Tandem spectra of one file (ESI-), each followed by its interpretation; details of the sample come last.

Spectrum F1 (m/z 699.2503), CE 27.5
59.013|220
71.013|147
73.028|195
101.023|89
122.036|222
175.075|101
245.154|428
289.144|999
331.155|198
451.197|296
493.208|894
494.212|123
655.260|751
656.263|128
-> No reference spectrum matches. No formula scored well. Losses from the precursor: CO2 to 655.260. Low-mass fragments fit 122.036 C5H4N3O-.

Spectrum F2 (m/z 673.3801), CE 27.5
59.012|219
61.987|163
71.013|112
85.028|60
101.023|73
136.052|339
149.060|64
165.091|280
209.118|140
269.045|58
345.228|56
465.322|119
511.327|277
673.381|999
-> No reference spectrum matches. No formula scored well. Losses from the precursor: C6H10O5 to 511.327.

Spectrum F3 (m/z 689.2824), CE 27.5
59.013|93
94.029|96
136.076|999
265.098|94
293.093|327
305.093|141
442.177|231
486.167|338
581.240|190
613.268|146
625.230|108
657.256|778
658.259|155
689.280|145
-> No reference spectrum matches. Tentative formulas, best first: C36H41N4O10-, score 0.08. Losses from the precursor: CH4O to 657.256.

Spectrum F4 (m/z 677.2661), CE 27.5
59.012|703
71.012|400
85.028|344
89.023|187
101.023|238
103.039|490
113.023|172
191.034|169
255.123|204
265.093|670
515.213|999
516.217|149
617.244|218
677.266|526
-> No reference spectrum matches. No formula scored well. Losses from the precursor: C6H10O5 to 515.213.

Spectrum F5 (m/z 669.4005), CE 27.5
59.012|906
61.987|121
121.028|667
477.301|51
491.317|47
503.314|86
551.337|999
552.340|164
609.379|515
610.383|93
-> The ion is C39H57O9-.

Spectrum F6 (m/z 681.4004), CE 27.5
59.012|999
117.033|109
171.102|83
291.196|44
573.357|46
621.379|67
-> Best ion formula, uncertain: C40H57O9-.

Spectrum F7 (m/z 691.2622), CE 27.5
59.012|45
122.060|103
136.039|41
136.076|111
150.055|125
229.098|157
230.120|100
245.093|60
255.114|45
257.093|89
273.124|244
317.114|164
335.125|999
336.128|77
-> Best ion formula, uncertain: C35H39N4O11-.
Peak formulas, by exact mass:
  m/z 122.060 C5H6N4-•
  m/z 136.076 C6H8N4-•
  m/z 150.055 C6H6N4O-•
  m/z 229.098 C13H13N2O2-
  m/z 230.120 C14H16NO2-
  m/z 245.093 C13H13N2O3-
  m/z 255.114 C15H15N2O2-
  m/z 257.093 C14H13N2O3-
  m/z 273.124 C15H17N2O3-
  m/z 317.114 C16H17N2O5-
  m/z 335.125 C16H19N2O6-

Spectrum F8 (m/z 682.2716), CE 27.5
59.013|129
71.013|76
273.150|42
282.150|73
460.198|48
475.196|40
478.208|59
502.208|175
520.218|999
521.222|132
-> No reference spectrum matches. No formula scored well. Losses from the precursor: C6H10O5 to 520.218, C6H12O6 to 502.208.

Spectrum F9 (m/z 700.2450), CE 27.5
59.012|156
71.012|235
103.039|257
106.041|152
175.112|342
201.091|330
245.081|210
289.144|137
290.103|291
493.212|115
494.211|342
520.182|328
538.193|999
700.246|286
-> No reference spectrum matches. Tentative formulas, best first: C25H43N5O16P-, score 0.11. Losses from the precursor: C6H10O5 to 538.193, C6H12O6 to 520.182. Low-mass fragments fit 106.041 C5H4N3-.

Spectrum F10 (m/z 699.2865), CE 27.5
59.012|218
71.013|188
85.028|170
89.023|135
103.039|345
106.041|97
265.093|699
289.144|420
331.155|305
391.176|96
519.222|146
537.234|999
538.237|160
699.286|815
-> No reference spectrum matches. No formula scored well. Losses from the precursor: C6H10O5 to 537.234. Low-mass fragments fit 106.041 C5H4N3-.

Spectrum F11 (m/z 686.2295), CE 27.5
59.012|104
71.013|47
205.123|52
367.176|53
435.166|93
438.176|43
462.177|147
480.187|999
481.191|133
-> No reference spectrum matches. Tentative formulas, best first: C22H44N3O19S-, score 0.59. Under C22H44N3O19S-: fragment formulas: 480.187 C15H34N3O12S-, 462.177 C15H32N3O11S-, 435.166 C14H31N2O11S-, 367.176 C19H27O7-.

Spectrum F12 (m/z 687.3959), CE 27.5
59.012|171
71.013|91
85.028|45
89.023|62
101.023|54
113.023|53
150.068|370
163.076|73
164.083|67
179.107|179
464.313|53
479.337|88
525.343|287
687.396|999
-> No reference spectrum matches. No formula scored well. Losses from the precursor: C6H10O5 to 525.343.

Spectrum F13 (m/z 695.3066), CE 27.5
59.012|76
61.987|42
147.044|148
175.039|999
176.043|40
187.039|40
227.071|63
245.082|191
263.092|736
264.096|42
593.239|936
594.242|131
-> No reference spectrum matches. No formula scored well.

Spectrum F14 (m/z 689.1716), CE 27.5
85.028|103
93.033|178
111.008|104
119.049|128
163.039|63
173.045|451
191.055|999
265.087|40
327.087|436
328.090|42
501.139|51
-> C32H33O17-; most likely C32H34O17 as [M-H]-. No structure assigned.

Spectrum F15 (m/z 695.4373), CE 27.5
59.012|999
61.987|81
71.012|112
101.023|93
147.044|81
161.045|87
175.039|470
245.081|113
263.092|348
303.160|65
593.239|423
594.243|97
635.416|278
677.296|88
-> The ion is C38H63O11-.

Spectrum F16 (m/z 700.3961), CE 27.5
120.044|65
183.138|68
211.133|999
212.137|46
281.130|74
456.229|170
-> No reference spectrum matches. No formula scored well.

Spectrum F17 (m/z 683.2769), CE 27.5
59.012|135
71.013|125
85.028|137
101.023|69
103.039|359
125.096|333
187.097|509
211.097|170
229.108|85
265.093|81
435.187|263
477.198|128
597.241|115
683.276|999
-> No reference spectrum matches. No formula scored well.

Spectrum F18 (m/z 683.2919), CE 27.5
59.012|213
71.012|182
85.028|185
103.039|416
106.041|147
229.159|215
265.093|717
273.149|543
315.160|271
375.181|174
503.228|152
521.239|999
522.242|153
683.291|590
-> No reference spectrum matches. No formula scored well. Losses from the precursor: C6H10O5 to 521.239, C6H12O6 to 503.228. Low-mass fragments fit 106.041 C5H4N3-.

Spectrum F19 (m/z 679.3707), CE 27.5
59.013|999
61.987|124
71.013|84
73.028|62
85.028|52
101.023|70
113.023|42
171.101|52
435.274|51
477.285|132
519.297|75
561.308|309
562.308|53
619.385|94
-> The ion is C36H55O12-.

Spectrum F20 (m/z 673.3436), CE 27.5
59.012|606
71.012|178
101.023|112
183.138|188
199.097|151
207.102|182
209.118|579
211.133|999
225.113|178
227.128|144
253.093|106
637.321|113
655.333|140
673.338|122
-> C33H53O14-; most likely C33H54O14 as [M-H]-. No structure assigned.
Peak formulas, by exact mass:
  m/z 209.118 C12H17O3-
  m/z 211.133 C12H19O3-
  m/z 227.128 C12H19O4-
  m/z 253.093 C9H17O8-
  m/z 655.333 C33H51O13- loss of H2O
  m/z 673.338 C33H53O14- precursor

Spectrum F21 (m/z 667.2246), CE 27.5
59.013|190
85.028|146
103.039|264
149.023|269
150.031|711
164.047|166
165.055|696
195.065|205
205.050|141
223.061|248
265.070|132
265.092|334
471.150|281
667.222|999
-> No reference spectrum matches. No formula scored well. Low-mass fragments fit 150.031 C6H4N3O2-.

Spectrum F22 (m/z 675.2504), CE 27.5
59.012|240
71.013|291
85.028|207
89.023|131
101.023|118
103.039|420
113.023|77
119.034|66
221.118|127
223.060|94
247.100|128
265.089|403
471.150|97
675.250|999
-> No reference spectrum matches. No formula scored well.

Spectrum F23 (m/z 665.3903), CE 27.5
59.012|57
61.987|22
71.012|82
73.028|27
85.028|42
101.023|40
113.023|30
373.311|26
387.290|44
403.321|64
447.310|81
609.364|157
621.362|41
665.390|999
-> The ion is C36H57O11-.

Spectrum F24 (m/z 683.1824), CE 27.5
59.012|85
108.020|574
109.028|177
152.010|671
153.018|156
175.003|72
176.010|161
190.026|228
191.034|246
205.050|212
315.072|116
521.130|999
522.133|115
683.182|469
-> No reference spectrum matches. No formula scored well. Losses from the precursor: C6H10O5 to 521.130. Low-mass fragments fit 108.020 C4H2N3O-.

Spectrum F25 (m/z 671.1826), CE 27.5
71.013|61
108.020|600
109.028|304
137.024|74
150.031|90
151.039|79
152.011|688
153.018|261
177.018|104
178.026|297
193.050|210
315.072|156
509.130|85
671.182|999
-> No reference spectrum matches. No formula scored well. Losses from the precursor: C6H10O5 to 509.130. Low-mass fragments fit 150.031 C6H4N3O2-, 108.020 C4H2N3O-.

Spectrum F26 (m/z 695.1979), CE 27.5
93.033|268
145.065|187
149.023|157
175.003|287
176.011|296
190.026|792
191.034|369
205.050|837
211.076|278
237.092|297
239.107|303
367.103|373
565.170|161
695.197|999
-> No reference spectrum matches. No formula scored well.

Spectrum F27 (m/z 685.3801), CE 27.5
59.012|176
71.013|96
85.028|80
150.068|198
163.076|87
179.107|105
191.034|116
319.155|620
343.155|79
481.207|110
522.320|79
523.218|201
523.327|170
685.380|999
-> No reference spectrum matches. No formula scored well.

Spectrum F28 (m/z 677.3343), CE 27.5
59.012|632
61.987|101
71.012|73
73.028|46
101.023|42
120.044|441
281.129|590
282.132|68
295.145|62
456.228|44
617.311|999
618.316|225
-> Best ion formula, uncertain: C40H45N4O6-.
Peak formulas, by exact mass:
  m/z 120.044 C5H4N4-•
  m/z 281.129 C17H17N2O2-
  m/z 295.145 C18H19N2O2-

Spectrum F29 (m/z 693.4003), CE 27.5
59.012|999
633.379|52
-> Best ion formula, uncertain: C41H57O9-.

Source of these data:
Source given for the study: Citrus trifoliata
Mass spectrometer: Q Exactive
Dataset: Reference metabolome of Citrus trifoliata, several tissues, redundant spectra removed
